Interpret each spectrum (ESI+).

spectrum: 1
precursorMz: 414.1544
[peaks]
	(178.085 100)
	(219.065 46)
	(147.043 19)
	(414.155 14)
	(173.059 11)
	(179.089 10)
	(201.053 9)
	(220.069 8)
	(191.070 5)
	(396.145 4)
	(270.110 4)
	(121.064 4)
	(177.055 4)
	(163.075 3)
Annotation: Ion formula probably C22H24NO7+. (p = 0.88). Eluted at 3.2 min.
Fragment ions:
  m/z 121.064 C8H9O+
  m/z 147.043 C9H7O2+
  m/z 173.059 C11H9O2+
  m/z 178.085 C10H12NO2+
  m/z 191.070 C11H11O3+
  m/z 201.053 C12H9O3+
  m/z 219.065 C12H11O4+
  m/z 270.110 C16H16NO3+
  m/z 414.155 C22H24NO7+ precursor

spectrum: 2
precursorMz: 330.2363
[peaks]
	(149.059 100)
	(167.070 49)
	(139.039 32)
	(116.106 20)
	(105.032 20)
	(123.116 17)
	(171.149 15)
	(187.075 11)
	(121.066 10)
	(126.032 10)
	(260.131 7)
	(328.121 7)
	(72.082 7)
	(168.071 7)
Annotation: Ion C16H32N3O4+, likely [M+H]+ of C16H31N3O4; structure open. This scan alone may not settle the call. (p = 0.88). Eluted at 3.4 min.
Fragment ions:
  m/z 105.032 C7H5O+
  m/z 116.106 C6H14NO+
  m/z 123.116 C9H15+
  m/z 126.032 C6H6O3+•
  m/z 139.039 C7H7O3+
  m/z 149.059 C9H9O2+
  m/z 167.070 C9H11O3+
  m/z 171.149 C9H19N2O+
Structure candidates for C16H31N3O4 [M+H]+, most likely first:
  Val-Val-Ile, CCC(C)C(NC(=O)C(NC(=O)C(N)C(C)C)C(C)C)C(=O)O, p=6%
  Val-Val-Leu, CC(C)CC(NC(=O)C(NC(=O)C(N)C(C)C)C(C)C)C(=O)O, p=4%
  something else, p=90%

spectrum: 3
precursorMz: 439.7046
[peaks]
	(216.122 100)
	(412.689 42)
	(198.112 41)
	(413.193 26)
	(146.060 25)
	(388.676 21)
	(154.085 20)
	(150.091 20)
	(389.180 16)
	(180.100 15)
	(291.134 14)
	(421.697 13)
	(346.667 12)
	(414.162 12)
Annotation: Formula: undetermined. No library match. Eluted at 3.4 min.

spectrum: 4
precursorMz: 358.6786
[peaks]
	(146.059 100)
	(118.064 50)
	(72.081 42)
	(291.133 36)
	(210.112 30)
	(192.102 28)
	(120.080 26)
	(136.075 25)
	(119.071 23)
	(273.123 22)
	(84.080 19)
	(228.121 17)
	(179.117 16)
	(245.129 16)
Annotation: Small ions: 120.080 C8H10N+, 118.064 C8H8N+, 84.080 C5H10N+, 72.081 C4H10N+. Often a marker: 120.080 (phenylalanine immonium), 84.080 (lysine or pipecolate immonium); isomers are possible. Formula: undetermined. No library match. Eluted at 3.4 min.

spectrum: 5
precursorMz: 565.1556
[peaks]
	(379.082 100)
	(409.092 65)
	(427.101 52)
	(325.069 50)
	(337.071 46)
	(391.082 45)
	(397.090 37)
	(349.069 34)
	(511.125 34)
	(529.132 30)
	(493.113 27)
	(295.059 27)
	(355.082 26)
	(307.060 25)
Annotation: Composition C26H29O14+; not identified further. (p = 1.00). Eluted at 3.5 min.
Fragment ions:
  m/z 295.059 C17H11O5+
  m/z 307.060 C18H11O5+
  m/z 325.069 C18H13O6+
  m/z 337.071 C19H13O6+
  m/z 355.082 C19H15O7+
  m/z 397.090 C21H17O8+
  m/z 427.101 C22H19O9+
  m/z 493.113 C26H21O10+
  m/z 529.132 C26H25O12+

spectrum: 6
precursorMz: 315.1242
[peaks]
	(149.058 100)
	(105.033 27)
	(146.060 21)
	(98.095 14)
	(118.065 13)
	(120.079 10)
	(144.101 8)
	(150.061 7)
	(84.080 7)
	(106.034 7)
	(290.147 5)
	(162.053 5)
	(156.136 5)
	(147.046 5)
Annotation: Likely Diethylene glycol dibenzoate, O=C(OCCOCCOC(=O)c1ccccc1)c1ccccc1 (C18H18O5, [M+H]+). This scan alone may not settle the call. (p = 0.73). Eluted at 3.7 min.
Fragment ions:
  m/z 105.033 C7H5O+ benzoyl
  m/z 149.058 C9H9O2+
Structure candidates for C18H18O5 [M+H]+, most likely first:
  Diethylene glycol dibenzoate, O=C(OCCOCCOC(=O)c1ccccc1)c1ccccc1, p=73%
  something else, p=27%

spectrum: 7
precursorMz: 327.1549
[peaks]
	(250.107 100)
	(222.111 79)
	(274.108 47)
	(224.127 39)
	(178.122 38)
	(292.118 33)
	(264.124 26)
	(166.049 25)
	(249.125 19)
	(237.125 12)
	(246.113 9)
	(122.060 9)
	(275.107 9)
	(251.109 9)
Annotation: Ion C15H23N2O6+, likely [M+H]+ of C15H22N2O6; structure open. (p = 0.75). Eluted at 3.7 min.
Fragment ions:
  m/z 122.060 C7H8NO+
  m/z 166.049 C8H8NO3+
  m/z 178.122 C11H16NO+
  m/z 222.111 C12H16NO3+
  m/z 224.127 C12H18NO3+
  m/z 246.113 C14H16NO3+
  m/z 250.107 C13H16NO4+
  m/z 292.118 C15H18NO5+

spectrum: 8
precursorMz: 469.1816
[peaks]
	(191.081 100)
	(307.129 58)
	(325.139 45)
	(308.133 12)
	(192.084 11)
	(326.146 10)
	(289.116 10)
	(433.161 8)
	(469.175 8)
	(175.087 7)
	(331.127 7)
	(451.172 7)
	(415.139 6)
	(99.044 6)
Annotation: Ion formula probably C21H29N2O10+. (p = 0.85). Eluted at 3.8 min.
Fragment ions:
  m/z 99.044 C5H7O2+
  m/z 191.081 C10H11N2O2+
  m/z 289.116 C15H17N2O4+
  m/z 307.129 C15H19N2O5+
  m/z 325.139 C15H21N2O6+
  m/z 326.146 C15H22N2O6+•
  m/z 331.127 C17H19N2O5+
  m/z 433.161 C21H25N2O8+
  m/z 451.172 C21H27N2O9+
  m/z 469.175 C21H29N2O10+ precursor

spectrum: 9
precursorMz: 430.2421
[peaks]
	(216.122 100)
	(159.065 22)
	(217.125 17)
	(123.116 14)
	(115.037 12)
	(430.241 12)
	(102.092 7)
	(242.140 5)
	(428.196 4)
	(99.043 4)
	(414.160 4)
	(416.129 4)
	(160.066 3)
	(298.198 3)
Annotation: Small ions: 123.116 C9H15+, 102.092 C5H12NO+. Formula: undetermined. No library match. Eluted at 3.9 min.

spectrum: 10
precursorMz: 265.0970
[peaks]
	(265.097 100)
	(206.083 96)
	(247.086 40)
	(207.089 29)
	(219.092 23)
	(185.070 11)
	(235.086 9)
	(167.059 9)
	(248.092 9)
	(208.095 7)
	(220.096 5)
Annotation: Likely Perlolyrine, OCc1ccc(-c2nccc3c2[nH]c2ccccc23)o1 (C16H12N2O2, [M+H]+). (p = 0.74). Eluted at 3.9 min.
Fragment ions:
  m/z 167.059 C11H7N2+
  m/z 185.070 C11H9N2O+
  m/z 206.083 C14H10N2+•
  m/z 219.092 C15H11N2+
  m/z 235.086 C15H11N2O+
  m/z 247.086 C16H11N2O+
  m/z 265.097 C16H13N2O2+ precursor
Structure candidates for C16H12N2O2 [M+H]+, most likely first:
  Perlolyrine, OCc1ccc(-c2nccc3c2[nH]c2ccccc23)o1, p=74%
  something else, p=26%

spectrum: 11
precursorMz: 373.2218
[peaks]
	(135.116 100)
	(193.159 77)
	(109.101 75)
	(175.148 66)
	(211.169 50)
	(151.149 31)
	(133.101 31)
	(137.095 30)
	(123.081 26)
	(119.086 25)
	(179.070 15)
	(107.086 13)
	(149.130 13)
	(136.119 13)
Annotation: Ion C19H33O7+, likely [M+H]+ of C19H32O7; structure open. (p = 0.96). Eluted at 4.1 min.
Fragment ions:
  m/z 107.086 C8H11+
  m/z 109.101 C8H13+
  m/z 119.086 C9H11+
  m/z 123.081 C8H11O+
  m/z 133.101 C10H13+
  m/z 135.116 C10H15+
  m/z 137.095 C9H13O+
  m/z 175.148 C13H19+
  m/z 179.070 C10H11O3+
  m/z 193.159 C13H21O+
  m/z 211.169 C13H23O2+
Structure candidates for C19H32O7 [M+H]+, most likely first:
  CC1=CC(=O)CC(C)(C)C1CCC(C)OC1OC(CO)C(O)C(O)C1O, p=12%
  something else, p=88%

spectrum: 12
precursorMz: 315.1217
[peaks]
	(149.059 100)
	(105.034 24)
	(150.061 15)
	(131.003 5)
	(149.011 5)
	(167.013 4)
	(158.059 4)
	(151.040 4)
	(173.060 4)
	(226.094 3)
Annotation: Likely Diethylene glycol dibenzoate, O=C(OCCOCCOC(=O)c1ccccc1)c1ccccc1 (C18H18O5, [M+H]+). This scan alone may not settle the call. (p = 0.77). Eluted at 4.2 min.
Fragment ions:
  m/z 149.059 C9H9O2+
Structure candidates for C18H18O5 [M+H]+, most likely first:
  Diethylene glycol dibenzoate, O=C(OCCOCCOC(=O)c1ccccc1)c1ccccc1, p=77%
  something else, p=23%

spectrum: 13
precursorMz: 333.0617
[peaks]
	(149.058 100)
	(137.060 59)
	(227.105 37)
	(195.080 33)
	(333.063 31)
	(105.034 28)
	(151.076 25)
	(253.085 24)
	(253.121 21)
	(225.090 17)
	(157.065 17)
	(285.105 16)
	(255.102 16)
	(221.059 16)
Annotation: Composition C12H14N4NaO4S+; not identified further. This ion alone may not settle the call. Eluted at 4.4 min.

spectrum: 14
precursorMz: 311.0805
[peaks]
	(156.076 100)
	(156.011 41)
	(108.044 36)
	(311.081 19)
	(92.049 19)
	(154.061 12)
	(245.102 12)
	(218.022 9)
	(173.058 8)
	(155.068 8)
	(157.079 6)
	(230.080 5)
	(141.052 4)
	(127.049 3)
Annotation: Likely Sulfadimethoxine, COc1cc(NS(=O)(=O)c2ccc(N)cc2)nc(OC)n1 (C12H14N4O4S, [M+H]+). (p = 0.79). Eluted at 4.4 min.
Fragment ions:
  m/z 92.049 C6H6N+
  m/z 108.044 C6H6NO+
  m/z 154.061 C6H8N3O2+
  m/z 156.011 C6H6NO2S+
  m/z 156.076 C6H10N3O2+
  m/z 218.022 C6H8N3O4S+
  m/z 245.102 C12H13N4O2+
  m/z 311.081 C12H15N4O4S+ precursor
Structure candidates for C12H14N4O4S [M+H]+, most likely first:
  Sulfadimethoxine, COc1cc(NS(=O)(=O)c2ccc(N)cc2)nc(OC)n1, p=79%
  sulphamoprine, COc1cc(OC)nc(NS(=O)(=O)c2ccc(N)cc2)n1, p=9%
  Sulfadoxine, COc1ncnc(NS(=O)(=O)c2ccc(N)cc2)c1OC, p=5%
  something else, p=7%

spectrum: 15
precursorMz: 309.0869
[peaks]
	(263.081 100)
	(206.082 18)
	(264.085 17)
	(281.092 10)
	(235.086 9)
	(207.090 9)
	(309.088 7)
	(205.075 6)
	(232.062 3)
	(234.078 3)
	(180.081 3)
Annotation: Likely Flazin, O=C(O)c1cc2c([nH]c3ccccc32)c(-c2ccc(CO)o2)n1 (C17H12N2O4, [M+H]+). (p = 0.81). Eluted at 4.6 min.
Fragment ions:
  m/z 205.075 C14H9N2+
  m/z 206.082 C14H10N2+•
  m/z 207.090 C14H11N2+
  m/z 235.086 C15H11N2O+
  m/z 263.081 C16H11N2O2+
  m/z 281.092 C16H13N2O3+
  m/z 309.088 C17H13N2O4+ precursor
Structure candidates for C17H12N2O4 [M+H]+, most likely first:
  Flazin, O=C(O)c1cc2c([nH]c3ccccc32)c(-c2ccc(CO)o2)n1, p=81%
  something else, p=19%

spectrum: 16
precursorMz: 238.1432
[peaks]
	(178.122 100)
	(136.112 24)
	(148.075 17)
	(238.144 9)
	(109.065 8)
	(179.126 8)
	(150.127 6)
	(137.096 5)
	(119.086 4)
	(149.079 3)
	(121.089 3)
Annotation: Ion C13H20NO3+, likely [M+H]+ of C13H19NO3; structure open. (p = 0.86). Eluted at 5.4 min.
Fragment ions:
  m/z 109.065 C7H9O+
  m/z 136.112 C9H14N+
  m/z 137.096 C9H13O+
  m/z 148.075 C9H10NO+
  m/z 150.127 C10H16N+
  m/z 178.122 C11H16NO+
  m/z 238.144 C13H20NO3+ precursor

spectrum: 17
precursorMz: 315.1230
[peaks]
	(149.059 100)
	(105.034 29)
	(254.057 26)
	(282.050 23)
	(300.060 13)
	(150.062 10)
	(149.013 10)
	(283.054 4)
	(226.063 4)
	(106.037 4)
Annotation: Likely Diethylene glycol dibenzoate, O=C(OCCOCCOC(=O)c1ccccc1)c1ccccc1 (C18H18O5, [M+H]+). (p = 0.76). Eluted at 5.4 min.
Fragment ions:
  m/z 105.034 C7H5O+ benzoyl
  m/z 149.059 C9H9O2+
  m/z 254.057 C15H10O4+•
Structure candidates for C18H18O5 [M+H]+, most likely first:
  Diethylene glycol dibenzoate, O=C(OCCOCCOC(=O)c1ccccc1)c1ccccc1, p=76%
  something else, p=24%

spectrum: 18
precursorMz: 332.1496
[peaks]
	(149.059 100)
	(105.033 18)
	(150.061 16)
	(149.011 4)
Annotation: [M+NH4]+ of C18H18O5; probably Diethylene glycol dibenzoate, O=C(OCCOCCOC(=O)c1ccccc1)c1ccccc1 or a near isomer. (p = 0.89). Eluted at 5.7 min.
Fragment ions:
  m/z 105.033 C7H5O+
  m/z 149.059 C9H9O2+
Structure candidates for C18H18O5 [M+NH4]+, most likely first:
  Diethylene glycol dibenzoate, O=C(OCCOCCOC(=O)c1ccccc1)c1ccccc1, p=49%
  something else, p=51%

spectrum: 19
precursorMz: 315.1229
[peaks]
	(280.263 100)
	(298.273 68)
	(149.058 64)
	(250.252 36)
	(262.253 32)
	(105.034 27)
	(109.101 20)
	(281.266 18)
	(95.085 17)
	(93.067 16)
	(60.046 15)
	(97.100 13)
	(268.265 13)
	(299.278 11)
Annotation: Ion formula probably C18H19O5+. Some main peaks are unassigned, so the spectrum may be mixed. Eluted at 6.2 min.

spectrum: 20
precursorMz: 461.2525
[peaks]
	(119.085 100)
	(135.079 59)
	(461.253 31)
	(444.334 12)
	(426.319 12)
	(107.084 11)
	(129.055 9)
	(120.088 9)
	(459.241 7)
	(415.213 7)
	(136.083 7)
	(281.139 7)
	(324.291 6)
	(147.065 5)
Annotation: Ion formula probably C26H37O7+. This spectrum alone may not be enough to confirm it. (p = 0.54). Eluted at 6.3 min.
Fragment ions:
  m/z 107.084 C8H11+
  m/z 119.085 C9H11+
  m/z 135.079 C9H11O+
  m/z 147.065 C6H11O4+
  m/z 281.139 C15H21O5+
  m/z 461.253 C26H37O7+ precursor

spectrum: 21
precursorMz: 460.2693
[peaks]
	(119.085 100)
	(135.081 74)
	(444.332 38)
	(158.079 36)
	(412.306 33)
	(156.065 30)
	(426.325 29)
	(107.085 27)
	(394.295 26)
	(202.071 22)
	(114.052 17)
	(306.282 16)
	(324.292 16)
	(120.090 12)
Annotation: Ion formula probably C26H38NO6+. (p = 0.80). Eluted at 6.3 min.
Fragment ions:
  m/z 107.085 C8H11+
  m/z 119.085 C9H11+
  m/z 135.081 C9H11O+
  m/z 156.065 C7H10NO3+
  m/z 202.071 C8H12NO5+

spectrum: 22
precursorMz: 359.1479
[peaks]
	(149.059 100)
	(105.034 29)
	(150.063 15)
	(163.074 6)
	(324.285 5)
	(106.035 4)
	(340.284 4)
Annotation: Formula: undetermined. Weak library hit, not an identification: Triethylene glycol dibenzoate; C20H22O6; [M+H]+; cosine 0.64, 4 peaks. Eluted at 6.6 min.

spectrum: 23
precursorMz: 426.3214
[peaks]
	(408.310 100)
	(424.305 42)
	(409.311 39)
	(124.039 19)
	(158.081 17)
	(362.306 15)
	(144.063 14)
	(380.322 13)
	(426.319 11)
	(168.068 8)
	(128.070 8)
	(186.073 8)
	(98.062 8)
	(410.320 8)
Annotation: Ion formula probably C24H44NO5+. (p = 0.51). Eluted at 6.8 min.
Fragment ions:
  m/z 124.039 C6H6NO2+
  m/z 128.070 C6H10NO2+
  m/z 158.081 C7H12NO3+
  m/z 408.310 C24H42NO4+
  m/z 426.319 C24H44NO5+ precursor

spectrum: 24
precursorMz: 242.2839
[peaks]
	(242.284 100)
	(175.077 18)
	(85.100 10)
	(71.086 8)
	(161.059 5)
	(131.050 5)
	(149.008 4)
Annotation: Composition C16H36N+; not identified further. Eluted at 7.2 min.

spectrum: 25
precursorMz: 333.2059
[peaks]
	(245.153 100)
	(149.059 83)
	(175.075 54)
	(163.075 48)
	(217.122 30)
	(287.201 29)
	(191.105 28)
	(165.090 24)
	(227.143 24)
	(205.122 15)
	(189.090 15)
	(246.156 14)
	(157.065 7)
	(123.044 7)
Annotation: Tentatively Carnosic acid, CC(C)c1cc2c(c(O)c1O)C1(C(=O)O)CCCC(C)(C)C1CC2 (C20H28O4, [M+H]+). Likely class: Prenol lipids. (p = 0.52). Eluted at 7.2 min.
Fragment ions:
  m/z 123.044 C7H7O2+
  m/z 149.059 C9H9O2+
  m/z 157.065 C11H9O+
  m/z 163.075 C10H11O2+
  m/z 165.090 C10H13O2+
  m/z 175.075 C11H11O2+
  m/z 189.090 C12H13O2+
  m/z 191.105 C12H15O2+
  m/z 205.122 C13H17O2+
  m/z 217.122 C14H17O2+
  m/z 227.143 C16H19O+
  m/z 245.153 C16H21O2+
  m/z 287.201 C19H27O2+
Structure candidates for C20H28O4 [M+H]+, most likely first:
  Carnosic acid, CC(C)c1cc2c(c(O)c1O)C1(C(=O)O)CCCC(C)(C)C1CC2, p=52%
  CC(C)c1cc(O)c2c(c1O)CCC1C(C)(C)CCCC21C(=O)O, p=9%
  CC(C)c1cc2c(c(O)c1O)C1(OC=O)CCCC(C)(C)C1CC2, p=9%
  something else, p=30%

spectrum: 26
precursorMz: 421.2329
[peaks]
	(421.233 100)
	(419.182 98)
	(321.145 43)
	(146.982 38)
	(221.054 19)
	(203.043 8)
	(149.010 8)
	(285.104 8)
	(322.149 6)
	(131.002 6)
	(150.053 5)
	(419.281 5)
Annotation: Composition C18H39NaO7P+; not identified further. This scan alone may not settle the call. Eluted at 7.3 min.

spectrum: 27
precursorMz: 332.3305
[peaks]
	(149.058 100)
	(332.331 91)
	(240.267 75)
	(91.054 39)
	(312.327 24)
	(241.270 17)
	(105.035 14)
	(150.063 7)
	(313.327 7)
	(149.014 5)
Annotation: Composition C23H42N+; not identified further. Eluted at 7.6 min.

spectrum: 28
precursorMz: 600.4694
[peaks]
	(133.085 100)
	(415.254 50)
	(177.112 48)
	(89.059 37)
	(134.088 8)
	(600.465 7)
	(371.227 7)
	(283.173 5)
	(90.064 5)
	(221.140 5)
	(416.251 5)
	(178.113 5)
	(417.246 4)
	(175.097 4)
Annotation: [M+NH4]+ of C30H62O10; probably Polidocanol, CCCCCCCCCCCCOCCOCCOCCOCCOCCOCCOCCOCCOCCO or a near isomer. Likely class: Organooxygen compounds. (p = 0.73). Eluted at 7.7 min.
Fragment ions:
  m/z 89.059 C4H9O2+
  m/z 133.085 C6H13O3+
  m/z 177.112 C8H17O4+
  m/z 283.173 C12H27O7+
  m/z 371.227 C16H35O9+
  m/z 415.254 C18H39O10+
  m/z 600.465 C30H66NO10+ precursor
Structure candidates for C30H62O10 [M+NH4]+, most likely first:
  Polidocanol, CCCCCCCCCCCCOCCOCCOCCOCCOCCOCCOCCOCCOCCO, p=73%
  something else, p=27%

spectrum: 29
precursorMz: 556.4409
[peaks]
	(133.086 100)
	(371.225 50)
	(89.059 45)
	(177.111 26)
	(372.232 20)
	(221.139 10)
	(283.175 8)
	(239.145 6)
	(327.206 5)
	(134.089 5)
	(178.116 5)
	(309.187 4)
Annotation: [M+NH4]+ of C28H58O9; probably Octaethylene glycol monododecyl ether, CCCCCCCCCCCCOCCOCCOCCOCCOCCOCCOCCOCCO or a near isomer. (p = 0.73). Eluted at 7.7 min.
Fragment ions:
  m/z 89.059 C4H9O2+
  m/z 133.086 C6H13O3+
  m/z 177.111 C8H17O4+
  m/z 221.139 C13H19NO2+•
  m/z 283.175 C12H27O7+
  m/z 371.225 C16H35O9+
Structure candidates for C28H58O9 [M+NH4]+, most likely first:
  Octaethylene glycol monododecyl ether, CCCCCCCCCCCCOCCOCCOCCOCCOCCOCCOCCOCCO, p=73%
  something else, p=27%

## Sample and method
Source given for the study: food metagenome
Instrument: maXis
Study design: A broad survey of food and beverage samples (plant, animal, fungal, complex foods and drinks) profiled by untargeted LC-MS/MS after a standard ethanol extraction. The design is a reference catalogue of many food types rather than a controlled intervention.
This injection: material: Balsamic_vinegar; food category: food_source_plant; setting: liquid; extract: ethanol-water (9:1); method: C18 reverse phase UHPLC, ESI positive, Bruker maXis impact HD
Study: GFOP - Food - Beverage - Data set 1
Tags: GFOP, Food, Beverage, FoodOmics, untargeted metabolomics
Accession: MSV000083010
